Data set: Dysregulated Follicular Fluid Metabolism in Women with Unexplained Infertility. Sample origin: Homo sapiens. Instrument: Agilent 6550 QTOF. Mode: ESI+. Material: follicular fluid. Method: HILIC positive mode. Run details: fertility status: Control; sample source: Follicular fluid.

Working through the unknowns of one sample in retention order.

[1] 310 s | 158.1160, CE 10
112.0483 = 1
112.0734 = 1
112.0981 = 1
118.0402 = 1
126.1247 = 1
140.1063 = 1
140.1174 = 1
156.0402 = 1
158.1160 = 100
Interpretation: Best ion formula, uncertain: C8H16NO2+.

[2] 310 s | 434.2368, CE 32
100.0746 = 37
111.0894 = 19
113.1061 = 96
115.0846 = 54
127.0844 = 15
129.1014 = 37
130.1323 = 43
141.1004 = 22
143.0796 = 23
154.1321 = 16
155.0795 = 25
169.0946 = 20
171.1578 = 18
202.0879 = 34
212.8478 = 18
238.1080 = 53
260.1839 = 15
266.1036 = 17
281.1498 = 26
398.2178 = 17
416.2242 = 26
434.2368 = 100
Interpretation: Neutral losses: H2O to 416.2242. Fragments with one fitting formula: 154.1321 C8H16N3+, 143.0796 C6H11N2O2+, 130.1323 C6H16N3+, 129.1014 C6H13N2O+, 113.1061 C6H13N2+.

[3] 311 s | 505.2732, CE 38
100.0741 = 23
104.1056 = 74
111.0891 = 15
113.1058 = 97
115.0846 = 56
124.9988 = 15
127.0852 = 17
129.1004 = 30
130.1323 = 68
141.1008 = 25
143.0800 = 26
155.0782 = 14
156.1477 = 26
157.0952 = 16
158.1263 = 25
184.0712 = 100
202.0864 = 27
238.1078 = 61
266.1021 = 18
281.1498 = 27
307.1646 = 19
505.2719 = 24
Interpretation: Fragments with one fitting formula: 156.1477 C8H18N3+, 143.0800 C6H11N2O2+, 130.1323 C6H16N3+, 113.1058 C6H13N2+, 104.1056 C5H14NO+. Commonly read as 104.1056 (choline), though other structures fit.

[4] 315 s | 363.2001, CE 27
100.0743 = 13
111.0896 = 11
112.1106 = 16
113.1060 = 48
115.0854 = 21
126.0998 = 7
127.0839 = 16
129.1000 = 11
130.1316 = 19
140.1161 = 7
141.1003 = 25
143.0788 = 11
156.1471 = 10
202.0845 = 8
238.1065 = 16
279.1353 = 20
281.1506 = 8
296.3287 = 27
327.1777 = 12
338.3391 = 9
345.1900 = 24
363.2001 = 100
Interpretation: Neutral losses: H2O to 345.1900, 2 H2O to 327.1777. Fragments with one fitting formula: 140.1161 C7H14N3+, 115.0854 C5H11N2O+, 113.1060 C6H13N2+, 112.1106 C7H14N+.

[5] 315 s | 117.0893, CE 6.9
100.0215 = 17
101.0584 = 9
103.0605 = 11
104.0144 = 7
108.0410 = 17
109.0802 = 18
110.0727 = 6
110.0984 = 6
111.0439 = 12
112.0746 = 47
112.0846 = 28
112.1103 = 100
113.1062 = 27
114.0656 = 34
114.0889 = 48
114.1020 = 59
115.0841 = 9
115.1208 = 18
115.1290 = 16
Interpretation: Not annotated.

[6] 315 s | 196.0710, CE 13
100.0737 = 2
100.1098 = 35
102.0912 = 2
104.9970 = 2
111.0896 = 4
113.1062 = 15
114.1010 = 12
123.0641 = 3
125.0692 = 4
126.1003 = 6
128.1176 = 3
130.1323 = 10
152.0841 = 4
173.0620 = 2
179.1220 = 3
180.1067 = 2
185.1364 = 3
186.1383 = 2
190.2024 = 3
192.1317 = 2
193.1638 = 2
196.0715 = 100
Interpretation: Best ion formula, uncertain: C8H15KNO2+. This ion alone may not settle the call.

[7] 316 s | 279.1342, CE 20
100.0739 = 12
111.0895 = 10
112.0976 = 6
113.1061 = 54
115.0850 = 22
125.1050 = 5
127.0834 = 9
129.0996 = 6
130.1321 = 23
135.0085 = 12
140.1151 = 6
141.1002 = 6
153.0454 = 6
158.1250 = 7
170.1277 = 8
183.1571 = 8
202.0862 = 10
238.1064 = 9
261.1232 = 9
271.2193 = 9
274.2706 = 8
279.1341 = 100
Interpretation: Neutral losses: H2O to 261.1232. Fragments with one fitting formula: 115.0850 C5H11N2O+, 113.1061 C6H13N2+.

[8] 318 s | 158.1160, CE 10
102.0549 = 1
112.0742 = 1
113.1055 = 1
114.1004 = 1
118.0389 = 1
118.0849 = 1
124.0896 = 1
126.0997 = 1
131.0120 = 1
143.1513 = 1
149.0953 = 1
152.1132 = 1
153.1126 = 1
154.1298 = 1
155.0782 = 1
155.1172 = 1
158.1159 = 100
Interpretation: Ion formula C8H16NO2+; adduct and structure open. This scan alone may not settle the call.

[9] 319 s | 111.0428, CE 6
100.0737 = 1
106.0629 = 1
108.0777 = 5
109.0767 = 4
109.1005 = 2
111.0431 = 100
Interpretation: Best ion formula, uncertain: C6H7O2+. Possibly formed in the source.

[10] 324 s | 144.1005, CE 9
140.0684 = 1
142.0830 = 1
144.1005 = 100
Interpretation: Best ion formula, uncertain: C7H14NO2+. Possibly formed in the source.

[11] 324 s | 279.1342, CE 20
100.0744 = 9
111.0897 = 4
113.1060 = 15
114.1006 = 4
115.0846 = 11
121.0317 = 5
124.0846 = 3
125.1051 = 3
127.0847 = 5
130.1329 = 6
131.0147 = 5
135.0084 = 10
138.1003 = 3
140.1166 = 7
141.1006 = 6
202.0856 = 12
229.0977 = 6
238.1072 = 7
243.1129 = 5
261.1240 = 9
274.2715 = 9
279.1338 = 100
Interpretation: Neutral losses: H2O to 261.1240, 2 H2O to 243.1129. Fragments with one fitting formula: 140.1166 C7H14N3+, 113.1060 C6H13N2+.

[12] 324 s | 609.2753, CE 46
107.0476 = 25 [C7H7O+]
113.1055 = 28 [C6H13N2+]
114.0888 = 7
115.0848 = 23 [C5H11N2O+]
127.0840 = 10
141.1003 = 14 [C7H13N2O+]
143.0797 = 27 [C6H11N2O2+]
155.0792 = 10
157.0941 = 7
169.0942 = 14
174.0896 = 72 [C11H12NO+]
180.9048 = 6
186.1208 = 7
192.0993 = 6 [C11H14NO2+]
195.0625 = 100 [C10H11O4+]
196.0647 = 7
212.1366 = 8
236.1246 = 8
238.1074 = 14 [C15H14N2O+•]
266.1029 = 9
365.1813 = 7 [C22H25N2O3+]
397.2057 = 8
Interpretation: [M+H]+ of C33H40N2O9; best candidate, uncertain: Reserpine, COC(=O)C1C2CC3c4[nH]c5cc(OC)ccc5c4CCN3CC2CC(OC(=O)c2cc(OC)c(OC)c(OC)c2)C1OC. (p = 0.61).
Structure candidates for C33H40N2O9 [M+H]+, most likely first: Reserpine, COC(=O)C1C2CC3c4[nH]c5cc(OC)ccc5c4CCN3CC2CC(OC(=O)c2cc(OC)c(OC)c(OC)c2)C1OC 0.61 | Methoserpidine, COC(=O)C1C2CC3c4[nH]c5ccc(OC)cc5c4CCN3CC2CC(OC(=O)c2cc(OC)c(OC)c(OC)c2)C1OC 0.12 | not listed 0.27

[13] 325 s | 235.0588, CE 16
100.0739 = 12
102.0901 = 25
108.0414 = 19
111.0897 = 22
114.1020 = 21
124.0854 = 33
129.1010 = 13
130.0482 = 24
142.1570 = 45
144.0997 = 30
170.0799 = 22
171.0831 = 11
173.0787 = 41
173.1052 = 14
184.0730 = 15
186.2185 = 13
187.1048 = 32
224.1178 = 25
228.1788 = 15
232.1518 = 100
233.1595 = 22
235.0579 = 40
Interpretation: Fragments with one fitting formula: 130.0482 C5H8NO3+, 124.0854 C6H10N3+.

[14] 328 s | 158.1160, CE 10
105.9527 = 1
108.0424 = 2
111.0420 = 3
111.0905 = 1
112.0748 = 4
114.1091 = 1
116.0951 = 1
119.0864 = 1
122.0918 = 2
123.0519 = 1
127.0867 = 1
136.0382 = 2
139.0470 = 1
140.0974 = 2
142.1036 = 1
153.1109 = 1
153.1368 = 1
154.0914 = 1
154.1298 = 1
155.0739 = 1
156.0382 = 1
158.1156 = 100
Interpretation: Best ion formula, uncertain: C8H16NO2+.

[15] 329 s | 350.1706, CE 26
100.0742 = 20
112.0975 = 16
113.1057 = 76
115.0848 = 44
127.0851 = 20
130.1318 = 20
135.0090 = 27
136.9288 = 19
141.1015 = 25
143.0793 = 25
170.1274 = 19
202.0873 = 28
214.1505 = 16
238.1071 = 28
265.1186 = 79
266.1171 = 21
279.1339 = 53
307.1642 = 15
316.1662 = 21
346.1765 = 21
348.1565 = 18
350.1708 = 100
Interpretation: Best ion formula, uncertain: C17H29KNO4+. This ion alone may not settle the call.

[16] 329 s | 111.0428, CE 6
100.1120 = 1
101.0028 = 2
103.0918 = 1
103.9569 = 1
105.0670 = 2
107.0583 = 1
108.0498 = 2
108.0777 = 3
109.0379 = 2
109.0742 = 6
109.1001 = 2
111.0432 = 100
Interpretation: Best ion formula, uncertain: C6H7O2+. Possibly formed in the source.

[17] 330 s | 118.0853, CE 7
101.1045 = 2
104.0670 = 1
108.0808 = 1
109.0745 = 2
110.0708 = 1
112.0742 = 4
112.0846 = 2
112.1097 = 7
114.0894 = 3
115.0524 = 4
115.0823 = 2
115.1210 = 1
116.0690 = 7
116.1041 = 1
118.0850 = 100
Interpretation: Best ion formula, uncertain: C5H12NO2+.

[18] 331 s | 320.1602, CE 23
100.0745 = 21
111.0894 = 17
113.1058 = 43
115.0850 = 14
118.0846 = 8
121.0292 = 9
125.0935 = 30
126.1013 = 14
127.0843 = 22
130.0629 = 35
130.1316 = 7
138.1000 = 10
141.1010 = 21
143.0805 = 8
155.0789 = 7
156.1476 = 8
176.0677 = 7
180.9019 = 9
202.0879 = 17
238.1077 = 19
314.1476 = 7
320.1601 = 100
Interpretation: Fragments with one fitting formula: 156.1476 C8H18N3+, 143.0805 C6H11N2O2+, 126.1013 C6H12N3+, 118.0846 C5H12NO2+, 115.0850 C5H11N2O+, 113.1058 C6H13N2+.

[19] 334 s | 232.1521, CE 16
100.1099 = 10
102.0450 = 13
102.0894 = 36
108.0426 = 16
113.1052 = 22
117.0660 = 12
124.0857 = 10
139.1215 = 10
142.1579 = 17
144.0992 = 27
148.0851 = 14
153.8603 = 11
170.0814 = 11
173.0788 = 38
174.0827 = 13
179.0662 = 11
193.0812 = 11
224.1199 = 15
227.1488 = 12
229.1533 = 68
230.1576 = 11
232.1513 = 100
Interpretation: Best ion formula, uncertain: C11H22NO4+. This scan alone may not settle the call.

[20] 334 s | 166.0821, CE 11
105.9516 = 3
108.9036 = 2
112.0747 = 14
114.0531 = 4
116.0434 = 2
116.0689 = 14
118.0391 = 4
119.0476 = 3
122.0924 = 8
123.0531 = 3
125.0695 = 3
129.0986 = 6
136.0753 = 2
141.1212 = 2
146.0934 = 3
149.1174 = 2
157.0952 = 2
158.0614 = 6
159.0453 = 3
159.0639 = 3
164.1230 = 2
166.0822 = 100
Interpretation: Best ion formula, uncertain: C7H13NNaO2+. This scan alone may not settle the call.

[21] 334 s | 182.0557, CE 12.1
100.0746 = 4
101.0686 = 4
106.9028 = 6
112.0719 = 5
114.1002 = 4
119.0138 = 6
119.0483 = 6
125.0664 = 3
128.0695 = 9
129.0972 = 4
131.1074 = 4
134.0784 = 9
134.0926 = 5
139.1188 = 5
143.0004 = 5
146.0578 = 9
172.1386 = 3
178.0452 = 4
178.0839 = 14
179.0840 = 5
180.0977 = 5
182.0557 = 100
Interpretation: Best ion formula, uncertain: C7H13KNO2+. This ion alone may not settle the call.

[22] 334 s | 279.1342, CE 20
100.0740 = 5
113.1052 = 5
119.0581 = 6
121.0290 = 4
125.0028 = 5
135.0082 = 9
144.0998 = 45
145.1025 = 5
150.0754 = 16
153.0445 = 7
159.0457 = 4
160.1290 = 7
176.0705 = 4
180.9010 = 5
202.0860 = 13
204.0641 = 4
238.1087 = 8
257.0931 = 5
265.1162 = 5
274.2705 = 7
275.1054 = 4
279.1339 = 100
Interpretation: Unknown.
